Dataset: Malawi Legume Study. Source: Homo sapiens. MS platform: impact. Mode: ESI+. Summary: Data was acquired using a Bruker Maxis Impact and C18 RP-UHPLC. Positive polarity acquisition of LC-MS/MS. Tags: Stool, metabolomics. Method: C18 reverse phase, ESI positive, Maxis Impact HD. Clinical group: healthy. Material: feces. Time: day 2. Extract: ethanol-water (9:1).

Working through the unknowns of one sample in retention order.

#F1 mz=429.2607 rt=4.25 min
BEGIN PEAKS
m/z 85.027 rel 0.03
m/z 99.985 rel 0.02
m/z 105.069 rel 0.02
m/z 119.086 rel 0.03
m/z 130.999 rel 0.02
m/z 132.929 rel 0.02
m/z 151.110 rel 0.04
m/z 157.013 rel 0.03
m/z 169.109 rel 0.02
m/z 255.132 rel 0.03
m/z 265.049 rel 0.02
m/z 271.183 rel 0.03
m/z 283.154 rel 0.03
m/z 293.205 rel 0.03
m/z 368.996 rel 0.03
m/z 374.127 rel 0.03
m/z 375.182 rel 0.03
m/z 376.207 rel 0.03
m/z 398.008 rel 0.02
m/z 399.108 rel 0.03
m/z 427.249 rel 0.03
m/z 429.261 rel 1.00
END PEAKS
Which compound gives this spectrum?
Best ion formula, uncertain: C24H38NaO5+. This scan alone may not settle the call.

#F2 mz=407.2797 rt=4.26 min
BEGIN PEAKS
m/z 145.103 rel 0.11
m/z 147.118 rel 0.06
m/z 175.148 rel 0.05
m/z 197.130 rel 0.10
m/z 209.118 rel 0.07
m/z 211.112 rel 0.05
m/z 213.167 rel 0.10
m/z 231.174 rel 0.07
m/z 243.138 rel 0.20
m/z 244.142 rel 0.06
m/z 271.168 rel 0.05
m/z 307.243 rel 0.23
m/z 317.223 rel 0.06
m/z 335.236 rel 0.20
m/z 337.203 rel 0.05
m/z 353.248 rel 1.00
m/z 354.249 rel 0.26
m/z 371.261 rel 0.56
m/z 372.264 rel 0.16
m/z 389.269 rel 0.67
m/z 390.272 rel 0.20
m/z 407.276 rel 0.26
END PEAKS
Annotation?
Composition C24H39O5+; not identified further. This scan alone may not settle the call.

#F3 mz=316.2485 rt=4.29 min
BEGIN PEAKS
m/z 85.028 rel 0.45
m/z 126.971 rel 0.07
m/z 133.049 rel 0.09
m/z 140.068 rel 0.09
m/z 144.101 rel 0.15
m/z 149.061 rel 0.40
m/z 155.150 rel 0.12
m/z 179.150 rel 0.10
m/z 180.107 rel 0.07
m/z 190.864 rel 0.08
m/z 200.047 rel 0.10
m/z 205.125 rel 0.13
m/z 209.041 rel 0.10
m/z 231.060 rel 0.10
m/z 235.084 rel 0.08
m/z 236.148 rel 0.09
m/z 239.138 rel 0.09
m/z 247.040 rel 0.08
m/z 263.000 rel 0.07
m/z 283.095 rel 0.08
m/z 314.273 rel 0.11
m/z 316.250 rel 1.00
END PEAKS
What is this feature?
Low-mass fragments fit 133.049 C5H9O4+, 85.028 C4H5O2+. No formula scored well. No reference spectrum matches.

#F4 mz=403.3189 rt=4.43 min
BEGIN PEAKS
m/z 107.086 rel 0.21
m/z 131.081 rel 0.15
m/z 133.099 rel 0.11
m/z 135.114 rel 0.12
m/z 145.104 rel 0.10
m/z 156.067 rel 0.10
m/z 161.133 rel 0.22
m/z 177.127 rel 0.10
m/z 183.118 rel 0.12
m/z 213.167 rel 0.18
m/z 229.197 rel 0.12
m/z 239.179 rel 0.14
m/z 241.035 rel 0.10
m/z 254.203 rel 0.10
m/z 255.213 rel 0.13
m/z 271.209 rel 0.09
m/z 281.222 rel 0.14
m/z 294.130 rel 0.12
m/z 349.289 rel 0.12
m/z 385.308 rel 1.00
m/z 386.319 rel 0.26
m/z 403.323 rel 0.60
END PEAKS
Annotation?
Mass differences fit H2O to 385.308. Low-mass fragments fit 131.081 C5H11N2O2+, 107.086 C8H11+. No formula scored well. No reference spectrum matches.

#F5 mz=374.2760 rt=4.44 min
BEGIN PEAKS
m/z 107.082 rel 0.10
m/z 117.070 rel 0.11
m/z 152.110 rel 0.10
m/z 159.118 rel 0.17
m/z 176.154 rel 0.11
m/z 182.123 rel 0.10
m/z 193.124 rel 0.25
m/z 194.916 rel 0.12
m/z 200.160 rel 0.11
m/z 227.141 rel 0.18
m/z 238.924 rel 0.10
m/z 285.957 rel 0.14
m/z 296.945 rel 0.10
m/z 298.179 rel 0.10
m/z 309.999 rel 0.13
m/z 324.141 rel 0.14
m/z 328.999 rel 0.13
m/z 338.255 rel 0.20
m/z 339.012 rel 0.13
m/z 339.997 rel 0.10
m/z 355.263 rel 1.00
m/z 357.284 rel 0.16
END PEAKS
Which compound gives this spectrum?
Mass differences fit 2 H2O to 338.255. Low-mass fragments fit 117.070 C9H9+. No formula scored well. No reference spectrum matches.

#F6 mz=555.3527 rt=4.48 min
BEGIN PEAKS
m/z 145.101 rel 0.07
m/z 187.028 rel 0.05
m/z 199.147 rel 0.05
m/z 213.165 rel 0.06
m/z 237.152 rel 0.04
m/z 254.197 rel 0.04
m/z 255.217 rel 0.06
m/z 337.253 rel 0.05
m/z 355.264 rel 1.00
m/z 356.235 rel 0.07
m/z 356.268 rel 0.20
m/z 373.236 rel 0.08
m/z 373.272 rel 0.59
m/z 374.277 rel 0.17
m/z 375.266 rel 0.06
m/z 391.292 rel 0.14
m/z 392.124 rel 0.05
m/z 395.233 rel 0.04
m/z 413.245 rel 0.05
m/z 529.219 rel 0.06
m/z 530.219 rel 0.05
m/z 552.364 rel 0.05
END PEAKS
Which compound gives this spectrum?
Ion C30H51O9+, likely [M+H]+ of C30H50O9; structure open. Much of the strong signal is not assigned to this ion.

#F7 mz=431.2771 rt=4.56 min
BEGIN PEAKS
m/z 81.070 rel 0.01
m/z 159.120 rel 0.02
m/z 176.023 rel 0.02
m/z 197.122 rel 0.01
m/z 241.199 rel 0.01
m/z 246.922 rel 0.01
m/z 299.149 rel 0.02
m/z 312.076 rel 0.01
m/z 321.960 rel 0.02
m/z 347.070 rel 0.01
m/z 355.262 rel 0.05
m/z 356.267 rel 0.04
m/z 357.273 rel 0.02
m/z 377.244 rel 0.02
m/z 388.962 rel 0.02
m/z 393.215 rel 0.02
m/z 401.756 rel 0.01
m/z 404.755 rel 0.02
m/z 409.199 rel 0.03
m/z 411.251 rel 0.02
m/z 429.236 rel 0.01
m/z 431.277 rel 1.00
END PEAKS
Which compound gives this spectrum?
Best ion formula, uncertain: C24H40NaO5+.

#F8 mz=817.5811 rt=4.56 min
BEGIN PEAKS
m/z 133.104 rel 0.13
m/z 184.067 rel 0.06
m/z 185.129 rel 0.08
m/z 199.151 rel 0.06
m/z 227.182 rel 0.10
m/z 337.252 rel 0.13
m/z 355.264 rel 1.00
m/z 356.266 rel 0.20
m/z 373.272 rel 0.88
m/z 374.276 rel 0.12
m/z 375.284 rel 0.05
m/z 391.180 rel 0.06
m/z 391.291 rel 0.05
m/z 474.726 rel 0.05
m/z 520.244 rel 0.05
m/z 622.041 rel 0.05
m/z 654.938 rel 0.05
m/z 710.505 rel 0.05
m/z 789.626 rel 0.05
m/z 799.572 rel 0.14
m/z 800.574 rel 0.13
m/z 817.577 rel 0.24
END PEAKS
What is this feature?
Best ion formula, uncertain: C48H81O10+.

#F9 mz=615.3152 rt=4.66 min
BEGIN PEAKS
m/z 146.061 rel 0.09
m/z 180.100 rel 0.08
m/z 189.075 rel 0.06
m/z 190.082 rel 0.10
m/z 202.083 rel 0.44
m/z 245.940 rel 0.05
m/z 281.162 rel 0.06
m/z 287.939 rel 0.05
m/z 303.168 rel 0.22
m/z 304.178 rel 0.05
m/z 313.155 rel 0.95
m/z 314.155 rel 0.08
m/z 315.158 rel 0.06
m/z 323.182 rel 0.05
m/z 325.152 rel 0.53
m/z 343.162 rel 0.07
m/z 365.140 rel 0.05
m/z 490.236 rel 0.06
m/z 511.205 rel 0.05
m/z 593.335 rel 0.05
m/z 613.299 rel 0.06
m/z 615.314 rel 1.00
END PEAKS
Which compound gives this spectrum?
Tentatively Urobilinogen, CCC1=C(C)C(Cc2[nH]c(Cc3[nH]c(CC4NC(=O)C(C)=C4CC)c(C)c3CCC(=O)O)c(CCC(=O)O)c2C)NC1=O (C33H44N4O6, [M+Na]+). Class: Tetrapyrroles and derivatives.
Possible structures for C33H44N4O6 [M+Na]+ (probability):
- Urobilinogen, CCC1=C(C)C(Cc2[nH]c(Cc3[nH]c(CC4NC(=O)C(C)=C4CC)c(C)c3CCC(=O)O)c(CCC(=O)O)c2C)NC1=O: 0.64
- CCC1=C(C)C(Cc2[nH]c(Cc3[nH]c(CC4NC(=O)C(CC)=C4C)c(C)c3CCC(=O)O)c(CCC(=O)O)c2C)NC1=O: 0.09
- not listed: 0.27
Peaks:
- 190.082: C6H12N3O4+
- 202.083: C10H13NNaO2+
- 281.162: C16H22N2NaO+
- 304.178: C18H23N3Na+
- 343.162: C17H24N2NaO4+
- 615.314: C33H44N4NaO6+ precursor

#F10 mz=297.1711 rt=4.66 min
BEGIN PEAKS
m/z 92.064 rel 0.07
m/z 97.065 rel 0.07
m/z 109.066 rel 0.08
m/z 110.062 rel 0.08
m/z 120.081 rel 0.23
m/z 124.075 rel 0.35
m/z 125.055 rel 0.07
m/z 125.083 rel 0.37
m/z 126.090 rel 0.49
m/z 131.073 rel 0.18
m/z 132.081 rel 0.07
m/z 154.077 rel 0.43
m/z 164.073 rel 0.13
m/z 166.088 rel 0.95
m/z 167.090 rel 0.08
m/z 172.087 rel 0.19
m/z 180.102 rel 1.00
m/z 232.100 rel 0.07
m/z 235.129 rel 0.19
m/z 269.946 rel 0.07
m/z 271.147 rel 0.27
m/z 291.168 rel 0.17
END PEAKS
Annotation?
Low-mass fragments fit 132.081 C9H10N+, 120.081 C8H10N+, 97.065 C6H9O+. Possible markers: 120.081 (phenylalanine immonium). No formula scored well. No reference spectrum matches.

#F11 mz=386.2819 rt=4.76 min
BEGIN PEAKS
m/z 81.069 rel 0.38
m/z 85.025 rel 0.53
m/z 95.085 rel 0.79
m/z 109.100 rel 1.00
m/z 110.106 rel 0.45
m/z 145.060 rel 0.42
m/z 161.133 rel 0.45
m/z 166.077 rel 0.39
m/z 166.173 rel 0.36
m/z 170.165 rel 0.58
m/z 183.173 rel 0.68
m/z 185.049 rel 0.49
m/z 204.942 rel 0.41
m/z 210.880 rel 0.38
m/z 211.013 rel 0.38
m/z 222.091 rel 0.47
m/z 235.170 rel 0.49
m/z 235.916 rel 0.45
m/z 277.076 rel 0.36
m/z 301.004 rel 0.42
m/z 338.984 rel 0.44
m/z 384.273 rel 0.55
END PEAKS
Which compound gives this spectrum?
Low-mass fragments fit 161.133 C12H17+, 145.060 C5H9N2O3+, 95.085 C7H11+. No formula scored well. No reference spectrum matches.

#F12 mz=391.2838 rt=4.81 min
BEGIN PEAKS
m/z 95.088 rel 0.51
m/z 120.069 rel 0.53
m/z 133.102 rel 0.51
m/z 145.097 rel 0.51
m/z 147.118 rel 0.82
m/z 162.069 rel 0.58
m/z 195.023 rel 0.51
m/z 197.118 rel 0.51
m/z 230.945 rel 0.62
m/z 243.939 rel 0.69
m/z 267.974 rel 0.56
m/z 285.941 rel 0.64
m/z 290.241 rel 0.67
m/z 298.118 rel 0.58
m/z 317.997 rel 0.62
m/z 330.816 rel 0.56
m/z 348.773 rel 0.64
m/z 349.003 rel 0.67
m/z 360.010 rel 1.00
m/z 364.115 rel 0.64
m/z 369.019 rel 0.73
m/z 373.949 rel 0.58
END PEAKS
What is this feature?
Best ion formula, uncertain: C24H39O4+. This scan alone may not settle the call. Much of the strong signal is not assigned to this ion.

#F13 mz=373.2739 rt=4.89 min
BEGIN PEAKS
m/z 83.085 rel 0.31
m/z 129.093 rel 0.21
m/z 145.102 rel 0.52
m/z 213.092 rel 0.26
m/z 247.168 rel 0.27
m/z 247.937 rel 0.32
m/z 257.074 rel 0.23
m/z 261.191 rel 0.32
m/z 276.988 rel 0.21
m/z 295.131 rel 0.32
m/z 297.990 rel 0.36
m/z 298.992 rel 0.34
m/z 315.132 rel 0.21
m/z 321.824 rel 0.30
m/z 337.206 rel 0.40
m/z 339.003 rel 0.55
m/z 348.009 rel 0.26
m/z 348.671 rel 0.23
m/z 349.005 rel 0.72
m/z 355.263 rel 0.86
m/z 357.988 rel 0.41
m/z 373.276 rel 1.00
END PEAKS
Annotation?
Mass differences fit H2O to 355.263. Low-mass fragments fit 83.085 C6H11+. No formula scored well. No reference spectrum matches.

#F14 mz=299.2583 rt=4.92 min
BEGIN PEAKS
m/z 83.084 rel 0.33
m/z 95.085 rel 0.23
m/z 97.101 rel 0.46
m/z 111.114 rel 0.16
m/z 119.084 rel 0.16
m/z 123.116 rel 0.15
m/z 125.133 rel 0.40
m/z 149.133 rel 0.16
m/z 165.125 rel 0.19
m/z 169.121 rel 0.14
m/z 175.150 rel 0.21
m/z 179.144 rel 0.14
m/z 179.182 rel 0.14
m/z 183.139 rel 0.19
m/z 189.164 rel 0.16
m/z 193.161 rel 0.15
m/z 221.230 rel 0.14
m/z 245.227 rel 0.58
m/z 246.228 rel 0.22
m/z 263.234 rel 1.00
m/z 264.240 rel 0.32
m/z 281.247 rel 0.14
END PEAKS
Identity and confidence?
Composition C18H35O3+; not identified further.

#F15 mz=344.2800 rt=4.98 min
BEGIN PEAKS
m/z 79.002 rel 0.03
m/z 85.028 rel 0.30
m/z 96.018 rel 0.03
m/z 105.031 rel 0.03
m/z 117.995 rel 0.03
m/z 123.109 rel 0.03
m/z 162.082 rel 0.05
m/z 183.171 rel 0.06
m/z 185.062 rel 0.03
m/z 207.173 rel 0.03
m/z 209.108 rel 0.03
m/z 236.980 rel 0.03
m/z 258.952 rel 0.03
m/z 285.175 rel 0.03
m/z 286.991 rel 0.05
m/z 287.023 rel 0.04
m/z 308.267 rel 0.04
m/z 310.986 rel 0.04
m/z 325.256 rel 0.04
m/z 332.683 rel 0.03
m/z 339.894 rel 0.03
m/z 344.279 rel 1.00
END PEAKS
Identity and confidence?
Composition C19H38NO4+; not identified further.

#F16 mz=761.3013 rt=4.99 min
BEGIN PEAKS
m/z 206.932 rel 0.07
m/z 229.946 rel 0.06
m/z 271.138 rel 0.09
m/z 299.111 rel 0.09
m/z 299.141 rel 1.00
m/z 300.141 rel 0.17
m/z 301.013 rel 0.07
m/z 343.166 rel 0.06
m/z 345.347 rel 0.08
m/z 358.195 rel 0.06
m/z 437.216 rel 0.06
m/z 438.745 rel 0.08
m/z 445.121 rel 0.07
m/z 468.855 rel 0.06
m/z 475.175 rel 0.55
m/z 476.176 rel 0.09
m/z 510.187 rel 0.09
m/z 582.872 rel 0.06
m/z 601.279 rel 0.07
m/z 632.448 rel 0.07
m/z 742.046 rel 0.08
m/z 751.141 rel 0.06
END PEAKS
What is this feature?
Ion C39H45N4O12+, likely [M+H]+ of C39H44N4O12; structure open. This scan alone may not settle the call.
Possible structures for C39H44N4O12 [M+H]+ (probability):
- Bilirubin glucuronide, C=CC1=C(C)C(=Cc2[nH]c(Cc3[nH]c(C=C4NC(=O)C(C)=C4C=C)c(C)c3CCC(=O)O)c(CCC(=O)OC3OC(C(=O)O)C(O)C(O)C3O)c2C)NC1=O: 0.16
- mono(glucosyluronic acid)bilirubin, C=CC1=C(C)C(=Cc2[nH]c(Cc3[nH]c(C=C4NC(=O)C(C)=C4C=C)c(C)c3CCC(=O)OC3OC(C(=O)O)C(O)C(O)C3O)c(CCC(=O)O)c2C)NC1=O: 0.11
- C=CC1=C(C)C(=Cc2[nH]c(Cc3[nH]c(C=C4NC(=O)C(C)=C4C=C)c(C)c3CCC(=O)O)c(CCC(=O)OC3C(O)OC(C(=O)O)C(O)C3O)c2C)NC1=O: 0.04
- C=CC1=C(C)C(=CC2=NC(Cc3[nH]c(C=C4NC(=O)C(C)=C4C=C)c(C)c3CCC(=O)OC3OC(C(=O)O)C(O)C(O)C3O)C(CCC(=O)O)=C2C)NC1=O: 0.03
- C=CC1=C(C)C(=Cc2[nH]c(Cc3[nH]c(C=C4NC(=O)C(C)=C4C=C)c(C)c3CCC(=O)OC3C(O)C(O)OC(C(=O)O)C3O)c(CCC(=O)O)c2C)NC1=O: 0.03
- not listed: 0.63
Peaks:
- 271.138: C10H23O8+
- 299.111: C14H19O7+
- 299.141: C20H17N3+•
- 343.166: C19H23N2O4+
- 358.195: C16H28N3O6+
- 510.187: C26H28N3O8+

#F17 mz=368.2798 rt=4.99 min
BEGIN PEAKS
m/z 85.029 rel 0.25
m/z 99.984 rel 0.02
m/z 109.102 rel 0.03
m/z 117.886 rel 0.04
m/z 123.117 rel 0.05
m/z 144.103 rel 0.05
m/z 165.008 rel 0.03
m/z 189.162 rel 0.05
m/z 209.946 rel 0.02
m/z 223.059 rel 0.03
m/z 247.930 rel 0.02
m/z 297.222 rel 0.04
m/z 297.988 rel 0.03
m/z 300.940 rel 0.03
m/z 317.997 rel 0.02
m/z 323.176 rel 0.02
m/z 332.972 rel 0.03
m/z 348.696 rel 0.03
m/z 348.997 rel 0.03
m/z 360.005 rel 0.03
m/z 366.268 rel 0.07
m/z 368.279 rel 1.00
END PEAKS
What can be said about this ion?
Composition C21H38NO4+; not identified further.

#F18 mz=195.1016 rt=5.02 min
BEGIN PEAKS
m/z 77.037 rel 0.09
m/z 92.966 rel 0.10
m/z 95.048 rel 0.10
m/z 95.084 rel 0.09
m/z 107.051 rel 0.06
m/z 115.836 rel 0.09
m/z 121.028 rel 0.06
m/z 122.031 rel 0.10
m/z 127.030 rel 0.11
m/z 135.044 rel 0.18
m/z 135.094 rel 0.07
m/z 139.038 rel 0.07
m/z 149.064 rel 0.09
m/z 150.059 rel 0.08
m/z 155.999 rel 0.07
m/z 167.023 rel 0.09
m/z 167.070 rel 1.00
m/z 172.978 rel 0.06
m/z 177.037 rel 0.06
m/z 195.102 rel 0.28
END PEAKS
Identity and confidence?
Ion C11H15O3+, likely [M+H]+ of C11H14O3; structure open.
Possible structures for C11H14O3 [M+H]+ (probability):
- Butyl paraben, CCCCOC(=O)c1ccc(O)cc1: 0.13
- Ethyl 4-ethoxybenzoate, CCOC(=O)c1ccc(OCC)cc1: 0.08
- not listed: 0.79
Peaks:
- 95.048: C6H7O+
- 121.028: C7H5O2+ (loss of C4H10O)
- 135.044: C8H7O2+ (loss of C3H8O)
- 139.038: C7H7O3+ (loss of C4H8)
- 167.070: C9H11O3+ (loss of C2H4)
- 195.102: C11H15O3+ precursor

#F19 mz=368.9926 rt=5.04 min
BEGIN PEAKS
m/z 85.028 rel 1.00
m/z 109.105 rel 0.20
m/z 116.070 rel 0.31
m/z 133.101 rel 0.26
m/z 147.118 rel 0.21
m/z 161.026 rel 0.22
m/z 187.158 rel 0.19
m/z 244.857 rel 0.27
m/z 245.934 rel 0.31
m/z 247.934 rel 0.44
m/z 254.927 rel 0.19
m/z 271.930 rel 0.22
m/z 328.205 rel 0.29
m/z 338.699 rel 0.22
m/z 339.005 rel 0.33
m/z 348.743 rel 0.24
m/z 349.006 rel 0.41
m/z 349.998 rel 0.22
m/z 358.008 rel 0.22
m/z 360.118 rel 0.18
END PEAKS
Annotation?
Low-mass fragments fit 133.101 C10H13+, 116.070 C5H10NO2+, 85.028 C4H5O2+. No formula scored well. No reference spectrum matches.

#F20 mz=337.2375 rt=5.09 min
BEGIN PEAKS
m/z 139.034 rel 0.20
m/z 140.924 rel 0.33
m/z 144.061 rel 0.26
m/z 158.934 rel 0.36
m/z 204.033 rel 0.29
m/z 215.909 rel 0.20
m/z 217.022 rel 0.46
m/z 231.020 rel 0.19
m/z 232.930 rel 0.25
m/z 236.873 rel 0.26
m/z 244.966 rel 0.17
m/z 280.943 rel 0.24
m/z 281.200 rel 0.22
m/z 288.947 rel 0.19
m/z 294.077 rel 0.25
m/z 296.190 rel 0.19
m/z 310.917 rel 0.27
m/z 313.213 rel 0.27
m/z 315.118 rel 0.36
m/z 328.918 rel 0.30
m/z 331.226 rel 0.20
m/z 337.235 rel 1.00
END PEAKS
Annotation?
Best ion formula, uncertain: C20H33O4+. This scan alone may not settle the call.

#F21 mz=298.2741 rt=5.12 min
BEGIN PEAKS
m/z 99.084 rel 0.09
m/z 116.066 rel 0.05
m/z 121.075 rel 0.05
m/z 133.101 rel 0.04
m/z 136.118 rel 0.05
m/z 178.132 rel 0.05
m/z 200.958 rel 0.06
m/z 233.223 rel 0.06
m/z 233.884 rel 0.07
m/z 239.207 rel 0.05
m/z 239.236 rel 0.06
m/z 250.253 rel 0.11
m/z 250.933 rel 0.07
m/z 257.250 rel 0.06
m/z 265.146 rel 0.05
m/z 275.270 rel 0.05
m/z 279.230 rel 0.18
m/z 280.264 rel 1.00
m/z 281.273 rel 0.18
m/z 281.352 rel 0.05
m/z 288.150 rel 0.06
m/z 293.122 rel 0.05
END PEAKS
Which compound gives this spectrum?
Composition C18H36NO2+; not identified further.

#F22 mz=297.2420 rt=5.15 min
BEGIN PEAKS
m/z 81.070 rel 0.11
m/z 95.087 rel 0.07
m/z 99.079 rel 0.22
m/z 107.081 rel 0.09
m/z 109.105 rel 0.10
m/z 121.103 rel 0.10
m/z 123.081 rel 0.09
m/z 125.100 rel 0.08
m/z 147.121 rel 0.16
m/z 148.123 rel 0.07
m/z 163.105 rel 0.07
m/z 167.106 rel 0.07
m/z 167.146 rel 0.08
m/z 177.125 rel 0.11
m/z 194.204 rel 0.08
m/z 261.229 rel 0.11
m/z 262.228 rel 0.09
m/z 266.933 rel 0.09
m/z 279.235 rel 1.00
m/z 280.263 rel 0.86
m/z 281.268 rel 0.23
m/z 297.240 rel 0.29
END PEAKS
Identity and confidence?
Best ion formula, uncertain: C18H33O3+.
